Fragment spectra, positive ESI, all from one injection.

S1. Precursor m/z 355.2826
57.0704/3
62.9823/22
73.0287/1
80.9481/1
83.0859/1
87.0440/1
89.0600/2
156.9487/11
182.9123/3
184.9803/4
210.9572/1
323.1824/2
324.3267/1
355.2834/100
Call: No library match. No confident formula. Fragments with one fitting formula: 89.0600 C4H9O2+, 83.0859 C6H11+, 73.0287 C3H5O2+, 57.0704 C4H9+. Elutes at 839 s.

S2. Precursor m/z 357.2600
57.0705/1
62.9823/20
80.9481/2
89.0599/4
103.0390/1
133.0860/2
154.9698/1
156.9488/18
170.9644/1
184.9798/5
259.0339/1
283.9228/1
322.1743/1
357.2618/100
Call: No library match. No confident formula. Fragments with one fitting formula: 103.0390 C4H7O3+, 89.0599 C4H9O2+, 57.0705 C4H9+. Elutes at 839 s.

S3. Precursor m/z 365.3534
62.9823/18
81.0700/4 (C6H9+)
95.0855/5 (C7H11+)
156.9489/11
184.9795/4
185.0424/13
203.0528/35
262.2129/4
284.2949/19 (C18H38NO+ (C5H7N lost))
307.2723/4
320.2952/100 (C21H38NO+ (C2H7N lost))
321.2991/9
333.2031/6
365.3531/59 (precursor)
Call: Ion C23H45N2O+, likely [M+H]+ of C23H44N2O; structure open. Estimated probability 0.80. Elutes at 840 s.
Chance of each structure: 0.29 N-[3-(dimethylamino)propyl]octadeca-9,12-dienamide, CCCCCC=CCC=CCCCCCCCC(=O)NCCCN(C)C as [M+H]+ | 0.15 N-[3-(dimethylamino)propyl]-12-hydroxyoctadec-9-enamide, CCCCCCC(O)CC=CCCCCCCCC(=O)NCCCN(C)C as [M+H-H2O]+ | 0.04 N-[3-(ethylamino)propyl]octadeca-9,12-dienamide, CCCCCC=CCC=CCCCCCCCC(=O)NCCCNCC as [M+H]+ | 0.52 not listed

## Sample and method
Instrument: Q Exactive
Method: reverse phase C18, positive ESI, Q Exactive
Run type: blank
Dataset: ABX 3D Mouse Plates 1-16
MassIVE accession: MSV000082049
